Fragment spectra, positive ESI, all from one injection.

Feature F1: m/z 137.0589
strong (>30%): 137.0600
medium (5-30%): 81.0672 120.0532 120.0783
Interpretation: Ion formula C8H9O2+; adduct and structure open. May be an in-source fragment. It comes off at 71 s.

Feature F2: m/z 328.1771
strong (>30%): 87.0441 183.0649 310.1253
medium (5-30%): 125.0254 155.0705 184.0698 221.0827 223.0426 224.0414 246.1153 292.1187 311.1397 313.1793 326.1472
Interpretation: Fragments with one fitting formula: 155.0705 C8H11O3+, 87.0441 C4H7O2+. Formula: undetermined. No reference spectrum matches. It comes off at 35 s.

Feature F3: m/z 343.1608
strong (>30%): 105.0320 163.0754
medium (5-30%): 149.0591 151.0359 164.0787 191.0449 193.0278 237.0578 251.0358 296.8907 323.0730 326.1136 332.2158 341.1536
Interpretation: Ranked ion formulas (unconfirmed): C14H23N4O6+ (50% of fragment height). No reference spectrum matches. It comes off at 79 s.

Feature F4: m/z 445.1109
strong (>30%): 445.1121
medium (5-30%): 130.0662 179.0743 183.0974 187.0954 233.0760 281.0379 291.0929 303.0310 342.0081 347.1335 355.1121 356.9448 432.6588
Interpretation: Ion formula C20H22NaO10+; adduct and structure open. This ion alone may not settle the call. It comes off at 83 s.

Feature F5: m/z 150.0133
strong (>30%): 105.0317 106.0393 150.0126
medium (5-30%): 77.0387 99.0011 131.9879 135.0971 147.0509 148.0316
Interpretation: Fragments with one fitting formula: 77.0387 C6H5+. Formula: undetermined. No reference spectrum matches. It comes off at 96 s.

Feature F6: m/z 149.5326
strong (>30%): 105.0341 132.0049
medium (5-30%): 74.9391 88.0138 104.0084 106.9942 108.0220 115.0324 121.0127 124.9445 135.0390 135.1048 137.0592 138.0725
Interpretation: Formula: undetermined. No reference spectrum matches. It comes off at 67 s.

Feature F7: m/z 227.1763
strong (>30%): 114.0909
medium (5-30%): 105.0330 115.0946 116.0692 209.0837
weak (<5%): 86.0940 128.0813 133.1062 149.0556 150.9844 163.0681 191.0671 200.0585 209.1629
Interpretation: Tentative composition C12H23N2O2+. A better scan would help confirm this. It comes off at 63 s.
Peak formulas, by exact mass: 105.0330 C7H5O+ (loss of C5H18N2O); 114.0909 C6H12NO+ (loss of C6H11NO)

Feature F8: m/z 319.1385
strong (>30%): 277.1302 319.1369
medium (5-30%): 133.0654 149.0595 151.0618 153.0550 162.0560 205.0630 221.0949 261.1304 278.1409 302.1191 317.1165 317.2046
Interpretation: Fragments with one fitting formula: 153.0550 C8H9O3+. Formula: undetermined. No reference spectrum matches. It comes off at 109 s.

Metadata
Sample origin: Homo sapiens
MS platform: maXis
Material: feces
Data set: Danone fermentation study
Repository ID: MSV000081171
